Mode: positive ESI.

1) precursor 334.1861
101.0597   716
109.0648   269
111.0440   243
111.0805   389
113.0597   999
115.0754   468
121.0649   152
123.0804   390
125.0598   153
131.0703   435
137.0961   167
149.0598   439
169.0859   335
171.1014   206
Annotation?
C15H28NO7+; most likely C15H24O7 as [M+NH4]+. No structure assigned. Confidence 0.87. RT = 271 s.
Annotated peaks: 171.1014 C9H15O3+ (C6H13NO4 lost); 169.0859 C9H13O3+ (C6H15NO4 lost); 149.0598 C9H9O2+ (C6H19NO5 lost); 137.0961 C9H13O+ (C6H15NO6 lost); 131.0703 C6H11O3+; 125.0598 C7H9O2+; 123.0804 C8H11O+; 121.0649 C8H9O+; 115.0754 C6H11O2+; 113.0597 C6H9O2+; 111.0805 C7H11O+; 111.0440 C6H7O2+; 109.0648 C7H9O+; 101.0597 C5H9O2+

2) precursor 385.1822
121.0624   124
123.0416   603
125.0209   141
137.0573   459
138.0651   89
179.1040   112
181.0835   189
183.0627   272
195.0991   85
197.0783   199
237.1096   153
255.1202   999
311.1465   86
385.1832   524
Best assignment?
Tentative composition C17H30NaO8+. Confidence 0.60. RT = 613 s.
Annotated peaks: 385.1832 C17H30NaO8+ precursor; 311.1465 C14H24NaO6+ (C3H6O2 lost); 255.1202 C11H20NaO5+ (C6H10O3 lost); 237.1096 C11H18NaO4+ (C6H12O4 lost); 197.0783 C8H14NaO4+ (C9H16O4 lost); 195.0991 C9H16NaO3+ (C8H14O5 lost); 183.0627 C7H12NaO4+; 181.0835 C8H14NaO3+; 179.1040 C9H16NaO2+; 137.0573 C6H10NaO2+; 125.0209 C4H6NaO3+; 123.0416 C5H8NaO2+; 121.0624 C6H10NaO+

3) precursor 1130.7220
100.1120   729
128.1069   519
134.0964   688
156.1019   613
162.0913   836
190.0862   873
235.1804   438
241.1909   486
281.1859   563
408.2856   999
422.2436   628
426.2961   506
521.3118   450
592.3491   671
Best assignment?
By mass alone: 134.0964 C9H12N+, 100.1120 C6H14N+. No confident formula. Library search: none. RT = 491 s

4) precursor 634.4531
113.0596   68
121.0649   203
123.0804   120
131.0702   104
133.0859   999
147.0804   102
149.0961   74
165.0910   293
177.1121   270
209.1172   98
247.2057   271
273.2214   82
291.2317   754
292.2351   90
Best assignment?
Tentatively Nonoxynol-9, CCCCCCCCCc1ccc(OCCOCCOCCOCCOCCOCCOCCOCCOCCO)cc1 (C33H60O10, [M+NH4]+). Confidence 0.64. RT = 464 s.
Possible structures for C33H60O10 [M+NH4]+ (probability): Nonoxynol-9, CCCCCCCCCc1ccc(OCCOCCOCCOCCOCCOCCOCCOCCOCCO)cc1 64%; CCC(C)CC(C)(CC)c1ccc(OCCOCCOCCOCCOCCOCCOCCOCCOCCO)cc1 6%; CCC(C)CCC(CC)c1ccc(OCCOCCOCCOCCOCCOCCOCCOCCOCCO)cc1 5%; CCCCCCC(C)(C)c1ccc(OCCOCCOCCOCCOCCOCCOCCOCCOCCO)cc1 4%; other 21%
Annotated peaks: 291.2317 C19H31O2+; 273.2214 C19H29O+; 247.2057 C17H27O+; 209.1172 C12H17O3+; 177.1121 C8H17O4+; 165.0910 C10H13O2+; 149.0961 C10H13O+; 147.0804 C10H11O+; 133.0859 C6H13O3+; 131.0702 C6H11O3+; 123.0804 C8H11O+; 121.0649 C8H9O+; 113.0596 C6H9O2+

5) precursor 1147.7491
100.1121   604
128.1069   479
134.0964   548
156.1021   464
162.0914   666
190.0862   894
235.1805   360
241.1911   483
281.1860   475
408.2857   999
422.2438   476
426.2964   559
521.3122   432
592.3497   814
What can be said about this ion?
By mass alone: 156.1021 C8H14NO2+, 134.0964 C9H12N+, 100.1121 C6H14N+. No confident formula. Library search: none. RT = 492 s

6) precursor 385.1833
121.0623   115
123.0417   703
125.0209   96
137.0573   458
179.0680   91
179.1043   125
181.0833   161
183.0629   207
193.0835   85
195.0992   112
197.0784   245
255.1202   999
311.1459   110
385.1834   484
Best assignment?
Tentative composition C17H30NaO8+. Confidence 0.60. RT = 602 s.
Annotated peaks: 385.1834 C17H30NaO8+ precursor; 311.1459 C14H24NaO6+ (C3H6O2 lost); 255.1202 C11H20NaO5+ (C6H10O3 lost); 197.0784 C8H14NaO4+ (C9H16O4 lost); 195.0992 C9H16NaO3+ (C8H14O5 lost); 193.0835 C9H14NaO3+ (C8H16O5 lost); 183.0629 C7H12NaO4+; 181.0833 C8H14NaO3+; 179.1043 C9H16NaO2+; 179.0680 C8H12NaO3+; 137.0573 C6H10NaO2+; 125.0209 C4H6NaO3+; 123.0417 C5H8NaO2+; 121.0623 C6H10NaO+

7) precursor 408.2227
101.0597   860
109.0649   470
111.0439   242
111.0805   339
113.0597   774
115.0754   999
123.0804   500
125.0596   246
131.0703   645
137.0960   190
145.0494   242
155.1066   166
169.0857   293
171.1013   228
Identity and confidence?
C18H34NO9+; most likely C18H30O9 as [M+NH4]+. No structure assigned. Confidence 0.76. RT = 275 s.
Annotated peaks: 171.1013 C9H15O3+; 169.0857 C9H13O3+; 155.1066 C9H15O2+; 145.0494 C6H9O4+; 137.0960 C9H13O+; 131.0703 C6H11O3+; 125.0596 C7H9O2+; 123.0804 C8H11O+; 115.0754 C6H11O2+; 113.0597 C6H9O2+; 111.0805 C7H11O+; 111.0439 C6H7O2+; 109.0649 C7H9O+; 101.0597 C5H9O2+

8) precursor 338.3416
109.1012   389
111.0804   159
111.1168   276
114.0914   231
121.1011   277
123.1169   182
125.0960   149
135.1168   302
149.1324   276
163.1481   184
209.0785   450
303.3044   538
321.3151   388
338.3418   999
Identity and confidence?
Tentatively the lipid FA 22:1 amide (C22H43NO, [M+H]+). Confidence 0.58. RT = 505 s.
Annotated peaks: 338.3418 C22H44NO+ precursor; 321.3151 C22H41O+ (NH3 lost); 303.3044 C22H39+ (H2O + NH3 lost); 163.1481 C12H19+ (C10H25NO lost); 149.1324 C11H17+ (C11H27NO lost); 135.1168 C10H15+; 125.0960 C8H13O+; 123.1169 C9H15+; 121.1011 C9H13+; 114.0914 C6H12NO+; 111.1168 C8H15+; 111.0804 C7H11O+; 109.1012 C8H13+

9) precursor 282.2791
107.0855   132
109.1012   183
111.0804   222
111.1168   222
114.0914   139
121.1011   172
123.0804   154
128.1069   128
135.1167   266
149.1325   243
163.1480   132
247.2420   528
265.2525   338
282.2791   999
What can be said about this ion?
Tentatively the lipid FA 18:1 amide (C18H35NO, [M+H]+). Confidence 0.51. RT = 499 s.
Annotated peaks: 282.2791 C18H36NO+ precursor; 265.2525 C18H33O+ (NH3 lost); 247.2420 C18H31+ (H2O + NH3 lost); 149.1325 C11H17+ (C7H19NO lost); 135.1167 C10H15+ (C8H21NO lost); 128.1069 C7H14NO+ (C11H22 lost); 123.0804 C8H11O+ (C10H25N lost); 121.1011 C9H13+ (C9H23NO lost); 114.0914 C6H12NO+ (C12H24 lost); 111.1168 C8H15+ (C10H21NO lost); 111.0804 C7H11O+ (C11H25N lost); 109.1012 C8H13+ (C10H23NO lost); 107.0855 C8H11+ (C10H25NO lost)

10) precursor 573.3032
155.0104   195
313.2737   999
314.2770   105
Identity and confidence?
Probably LPI 16:0, C25H49O12P, as [M+H]+. Confidence 0.90. RT = 437 s.
Annotated peaks: 313.2737 C19H37O3+; 155.0104 C3H8O5P+

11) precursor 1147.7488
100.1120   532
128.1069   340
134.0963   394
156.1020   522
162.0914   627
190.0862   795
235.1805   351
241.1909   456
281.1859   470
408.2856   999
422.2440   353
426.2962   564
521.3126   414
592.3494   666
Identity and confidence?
By mass alone: 156.1020 C8H14NO2+, 134.0963 C9H12N+, 100.1120 C6H14N+. No confident formula. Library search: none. RT = 498 s

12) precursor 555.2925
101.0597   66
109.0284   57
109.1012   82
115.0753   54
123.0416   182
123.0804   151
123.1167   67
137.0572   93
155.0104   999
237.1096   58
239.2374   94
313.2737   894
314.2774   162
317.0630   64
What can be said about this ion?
Tentatively the lipid LPI 16:0 (C25H49O12P, [M+H-H2O]+). A better scan would help confirm this. Confidence 0.70. RT = 442 s.
Annotated peaks: 317.0630 C9H18O10P+; 313.2737 C19H37O3+; 239.2374 C16H31O+; 155.0104 C3H8O5P+; 123.1167 C9H15+; 123.0804 C8H11O+; 115.0753 C6H11O2+; 109.1012 C8H13+; 109.0284 C6H5O2+; 101.0597 C5H9O2+

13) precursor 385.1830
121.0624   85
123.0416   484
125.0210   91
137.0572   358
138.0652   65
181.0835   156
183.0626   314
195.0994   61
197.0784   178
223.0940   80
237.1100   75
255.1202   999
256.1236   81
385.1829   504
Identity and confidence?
Tentative composition C17H30NaO8+. Confidence 0.60. RT = 576 s.
Annotated peaks: 385.1829 C17H30NaO8+ precursor; 255.1202 C11H20NaO5+ (C6H10O3 lost); 237.1100 C11H18NaO4+ (C6H12O4 lost); 223.0940 C10H16NaO4+ (C7H14O4 lost); 197.0784 C8H14NaO4+ (C9H16O4 lost); 195.0994 C9H16NaO3+ (C8H14O5 lost); 183.0626 C7H12NaO4+; 181.0835 C8H14NaO3+; 137.0572 C6H10NaO2+; 125.0210 C4H6NaO3+; 123.0416 C5H8NaO2+; 121.0624 C6H10NaO+

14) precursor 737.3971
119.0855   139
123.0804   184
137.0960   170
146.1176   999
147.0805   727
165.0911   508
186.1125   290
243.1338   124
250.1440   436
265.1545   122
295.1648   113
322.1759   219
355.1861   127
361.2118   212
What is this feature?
By mass alone: 119.0855 C9H11+. No confident formula. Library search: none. RT = 321 s

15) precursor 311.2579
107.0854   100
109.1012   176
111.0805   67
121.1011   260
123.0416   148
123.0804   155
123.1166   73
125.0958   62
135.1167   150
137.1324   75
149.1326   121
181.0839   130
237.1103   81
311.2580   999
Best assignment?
Tentatively the lipid MG 16:1 (C19H36O4, [M+H-H2O]+). Confidence 0.56. RT = 405 s.
Annotated peaks: 311.2580 C19H35O3+ precursor; 149.1326 C11H17+ (C8H18O3 lost); 137.1324 C10H17+ (C9H18O3 lost); 135.1167 C10H15+ (C9H20O3 lost); 125.0958 C8H13O+ (C11H22O2 lost); 123.1166 C9H15+ (C10H20O3 lost); 123.0804 C8H11O+ (C11H24O2 lost); 121.1011 C9H13+ (C10H22O3 lost); 111.0805 C7H11O+; 109.1012 C8H13+; 107.0854 C8H11+

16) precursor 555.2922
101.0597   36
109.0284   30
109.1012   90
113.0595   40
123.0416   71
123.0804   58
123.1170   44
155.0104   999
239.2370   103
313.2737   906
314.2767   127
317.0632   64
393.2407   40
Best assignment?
Probably LPI 16:0, C25H49O12P, as [M+H-H2O]+. A better scan would help confirm this. Confidence 0.76. RT = 437 s.
Annotated peaks: 317.0632 C9H18O10P+; 313.2737 C19H37O3+; 239.2370 C16H31O+; 155.0104 C3H8O5P+; 123.1170 C9H15+; 123.0804 C8H11O+; 113.0595 C6H9O2+; 109.1012 C8H13+

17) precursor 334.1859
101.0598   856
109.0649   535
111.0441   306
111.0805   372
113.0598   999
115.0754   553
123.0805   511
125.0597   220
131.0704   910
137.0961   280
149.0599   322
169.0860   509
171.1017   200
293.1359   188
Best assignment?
C15H28NO7+; most likely C15H24O7 as [M+NH4]+. No structure assigned. Confidence 0.87. RT = 266 s.
Annotated peaks: 171.1017 C9H15O3+ (C6H13NO4 lost); 169.0860 C9H13O3+ (C6H15NO4 lost); 149.0599 C9H9O2+ (C6H19NO5 lost); 137.0961 C9H13O+ (C6H15NO6 lost); 131.0704 C6H11O3+; 125.0597 C7H9O2+; 123.0805 C8H11O+; 115.0754 C6H11O2+; 113.0598 C6H9O2+; 111.0805 C7H11O+; 111.0441 C6H7O2+; 109.0649 C7H9O+; 101.0598 C5H9O2+

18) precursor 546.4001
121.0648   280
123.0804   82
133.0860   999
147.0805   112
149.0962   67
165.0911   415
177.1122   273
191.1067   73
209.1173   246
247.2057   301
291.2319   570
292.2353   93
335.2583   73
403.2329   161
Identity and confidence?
[M+NH4]+ of C29H52O8; a weak lead is CCCCCCCCCc1ccc(OCCOCCOCCOCCOCCOCCOCCO)cc1 or something close to it. Confidence 0.51. RT = 465 s.
Possible structures for C29H52O8 [M+NH4]+ (probability): CCCCCCCCCc1ccc(OCCOCCOCCOCCOCCOCCOCCO)cc1 21%; CCCCCCC(C)(C)c1ccc(OCCOCCOCCOCCOCCOCCOCCO)cc1 17%; other 62%
Annotated peaks: 403.2329 C20H35O8+ (C9H21N lost); 291.2319 C19H31O2+; 247.2057 C17H27O+; 209.1173 C12H17O3+; 191.1067 C12H15O2+; 165.0911 C10H13O2+; 149.0962 C10H13O+; 147.0805 C10H11O+; 123.0804 C8H11O+; 121.0648 C8H9O+

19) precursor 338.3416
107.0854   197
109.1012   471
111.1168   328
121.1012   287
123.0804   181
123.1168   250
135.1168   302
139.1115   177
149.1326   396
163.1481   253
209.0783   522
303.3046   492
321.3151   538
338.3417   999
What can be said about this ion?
Tentatively the lipid FA 22:1 amide (C22H43NO, [M+H]+). Confidence 0.58. RT = 500 s.
Annotated peaks: 338.3417 C22H44NO+ precursor; 321.3151 C22H41O+ (NH3 lost); 303.3046 C22H39+ (H2O + NH3 lost); 163.1481 C12H19+ (C10H25NO lost); 149.1326 C11H17+ (C11H27NO lost); 139.1115 C9H15O+ (C13H29N lost); 135.1168 C10H15+; 123.1168 C9H15+; 123.0804 C8H11O+; 121.1012 C9H13+; 111.1168 C8H15+; 109.1012 C8H13+; 107.0854 C8H11+

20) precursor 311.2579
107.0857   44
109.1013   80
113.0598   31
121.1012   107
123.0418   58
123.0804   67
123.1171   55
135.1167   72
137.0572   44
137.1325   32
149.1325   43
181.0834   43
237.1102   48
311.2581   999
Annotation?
Tentatively the lipid MG 16:1 (C19H36O4, [M+H-H2O]+). Confidence 0.55. RT = 412 s.
Annotated peaks: 311.2581 C19H35O3+ precursor; 149.1325 C11H17+ (C8H18O3 lost); 137.1325 C10H17+ (C9H18O3 lost); 135.1167 C10H15+ (C9H20O3 lost); 123.1171 C9H15+ (C10H20O3 lost); 123.0804 C8H11O+ (C11H24O2 lost); 121.1012 C9H13+ (C10H22O3 lost); 113.0598 C6H9O2+ (C13H26O lost); 109.1013 C8H13+; 107.0857 C8H11+

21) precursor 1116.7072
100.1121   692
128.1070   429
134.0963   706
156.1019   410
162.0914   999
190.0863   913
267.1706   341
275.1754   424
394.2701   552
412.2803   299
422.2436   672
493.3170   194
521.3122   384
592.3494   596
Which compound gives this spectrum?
By mass alone: 134.0963 C9H12N+, 100.1121 C6H14N+. No confident formula. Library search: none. RT = 489 s

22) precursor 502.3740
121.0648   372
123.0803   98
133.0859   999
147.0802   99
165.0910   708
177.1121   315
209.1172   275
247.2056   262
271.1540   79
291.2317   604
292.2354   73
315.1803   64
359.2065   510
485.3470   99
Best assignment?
[M+NH4]+ of C27H48O7; a weak lead is CCCCCCCCCc1ccc(OCCOCCOCCOCCOCCOCCO)cc1 or something close to it. Class: Benzene and substituted derivatives. Confidence 0.51. RT = 466 s.
Possible structures for C27H48O7 [M+NH4]+ (probability): CCCCCCCCCc1ccc(OCCOCCOCCOCCOCCOCCO)cc1 37%; CCCCCCC(C)(C)c1ccc(OCCOCCOCCOCCOCCOCCO)cc1 29%; CCC(C)CCC(CC)c1ccc(OCCOCCOCCOCCOCCOCCO)cc1 4%; other 30%
Annotated peaks: 485.3470 C27H49O7+ (NH3 lost); 359.2065 C18H31O7+ (C9H21N lost); 315.1803 C16H27O6+ (C11H25NO lost); 271.1540 C14H23O5+; 247.2056 C17H27O+; 209.1172 C12H17O3+; 165.0910 C10H13O2+; 147.0802 C10H11O+; 123.0803 C8H11O+; 121.0648 C8H9O+

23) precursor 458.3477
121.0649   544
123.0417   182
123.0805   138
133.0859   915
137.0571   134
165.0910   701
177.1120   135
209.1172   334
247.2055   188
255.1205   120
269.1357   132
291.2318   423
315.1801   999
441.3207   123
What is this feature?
[M+NH4]+ of C25H44O6; a weak lead is CCCCCCC(C)(C)c1ccc(OCCOCCOCCOCCOCCO)cc1 or something close to it. Confidence 0.52. RT = 468 s.
Possible structures for C25H44O6 [M+NH4]+ (probability): CCCCCCC(C)(C)c1ccc(OCCOCCOCCOCCOCCO)cc1 43%; CCCCCCCCCc1ccc(OCCOCCOCCOCCOCCO)cc1 11%; CCCCCC(C)(CC)c1ccc(OCCOCCOCCOCCOCCO)cc1 4%; CCC(C)CCC(CC)c1ccc(OCCOCCOCCOCCOCCO)cc1 4%; other 38%
Annotated peaks: 441.3207 C25H45O6+ (NH3 lost); 315.1801 C16H27O6+ (C9H21N lost); 247.2055 C17H27O+; 209.1172 C12H17O3+; 165.0910 C10H13O2+; 123.0805 C8H11O+; 121.0649 C8H9O+

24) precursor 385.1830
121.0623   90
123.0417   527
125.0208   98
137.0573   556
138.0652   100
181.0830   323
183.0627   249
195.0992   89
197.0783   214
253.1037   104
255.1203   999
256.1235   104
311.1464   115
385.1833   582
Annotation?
Tentative composition C17H30NaO8+. Confidence 0.60. RT = 585 s.
Annotated peaks: 385.1833 C17H30NaO8+ precursor; 311.1464 C14H24NaO6+ (C3H6O2 lost); 255.1203 C11H20NaO5+ (C6H10O3 lost); 253.1037 C11H18NaO5+ (C6H12O3 lost); 197.0783 C8H14NaO4+ (C9H16O4 lost); 195.0992 C9H16NaO3+ (C8H14O5 lost); 183.0627 C7H12NaO4+; 181.0830 C8H14NaO3+; 137.0573 C6H10NaO2+; 125.0208 C4H6NaO3+; 123.0417 C5H8NaO2+; 121.0623 C6H10NaO+

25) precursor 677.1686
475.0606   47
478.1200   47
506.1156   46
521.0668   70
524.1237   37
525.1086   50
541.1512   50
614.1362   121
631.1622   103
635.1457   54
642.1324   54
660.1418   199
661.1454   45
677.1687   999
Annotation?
Losses from the precursor: NH3 to 660.1418, H2O + NH3 to 642.1324, CH2O2 to 631.1622. Tentative formulas, best first: C39H25N4O8+ 0.08. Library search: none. RT = 248 s

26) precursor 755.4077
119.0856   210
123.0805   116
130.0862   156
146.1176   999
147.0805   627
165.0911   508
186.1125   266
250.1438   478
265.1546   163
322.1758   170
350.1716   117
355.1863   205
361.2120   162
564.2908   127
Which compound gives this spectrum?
By mass alone: 146.1176 C7H16NO2+, 123.0805 C8H11O+, 119.0856 C9H11+. No confident formula. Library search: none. RT = 315 s

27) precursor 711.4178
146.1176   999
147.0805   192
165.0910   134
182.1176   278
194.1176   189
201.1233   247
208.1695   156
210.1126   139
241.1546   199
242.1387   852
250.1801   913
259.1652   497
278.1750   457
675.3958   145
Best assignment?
Losses from the precursor: 2 H2O to 675.3958. Tentative formulas, best first: C40H59N2O9+ 0.13. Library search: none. RT = 277 s

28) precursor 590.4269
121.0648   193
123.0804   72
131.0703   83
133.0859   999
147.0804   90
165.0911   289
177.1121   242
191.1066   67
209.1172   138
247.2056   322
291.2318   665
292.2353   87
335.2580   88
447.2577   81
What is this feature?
[M+NH4]+ of C31H56O9; a weak lead is CCCCCCCCCc1ccc(OCCOCCOCCOCCOCCOCCOCCOCCO)cc1 or something close to it. Confidence 0.52. RT = 459 s.
Possible structures for C31H56O9 [M+NH4]+ (probability): CCCCCCCCCc1ccc(OCCOCCOCCOCCOCCOCCOCCOCCO)cc1 32%; CCCCCCC(C)(C)c1ccc(OCCOCCOCCOCCOCCOCCOCCOCCO)cc1 6%; CCC(C)CCC(CC)c1ccc(OCCOCCOCCOCCOCCOCCOCCOCCO)cc1 4%; CCCCC(CCCC)c1ccc(OCCOCCOCCOCCOCCOCCOCCOCCO)cc1 4%; CCCCCC(C)(CC)c1ccc(OCCOCCOCCOCCOCCOCCOCCOCCO)cc1 3%; other 51%
Annotated peaks: 447.2577 C22H39O9+ (C9H21N lost); 291.2318 C19H31O2+; 247.2056 C17H27O+; 209.1172 C12H17O3+; 191.1066 C12H15O2+; 165.0911 C10H13O2+; 147.0804 C10H11O+; 131.0703 C6H11O3+; 123.0804 C8H11O+; 121.0648 C8H9O+

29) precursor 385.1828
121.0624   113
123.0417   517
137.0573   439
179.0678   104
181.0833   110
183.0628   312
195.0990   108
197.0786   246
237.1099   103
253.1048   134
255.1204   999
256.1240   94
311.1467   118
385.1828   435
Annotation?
Tentative composition C17H30NaO8+. Confidence 0.60. RT = 597 s.
Annotated peaks: 385.1828 C17H30NaO8+ precursor; 311.1467 C14H24NaO6+ (C3H6O2 lost); 255.1204 C11H20NaO5+ (C6H10O3 lost); 253.1048 C11H18NaO5+ (C6H12O3 lost); 237.1099 C11H18NaO4+ (C6H12O4 lost); 197.0786 C8H14NaO4+ (C9H16O4 lost); 195.0990 C9H16NaO3+ (C8H14O5 lost); 183.0628 C7H12NaO4+; 181.0833 C8H14NaO3+; 179.0678 C8H12NaO3+; 137.0573 C6H10NaO2+; 123.0417 C5H8NaO2+; 121.0624 C6H10NaO+

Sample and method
Organism or sample type: Streptomyces sp.
Instrument: Q Exactive
Study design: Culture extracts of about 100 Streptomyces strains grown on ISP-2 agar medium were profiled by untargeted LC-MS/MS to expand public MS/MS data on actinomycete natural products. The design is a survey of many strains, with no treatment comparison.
Sample: extract: methanol; medium: ISP-2 agar; time: 14 days; material: culture extract; method: C18 reversed phase, positive mode DDA, Q Exactive
Study: 100 actinobacteria strains in ISP-2 media
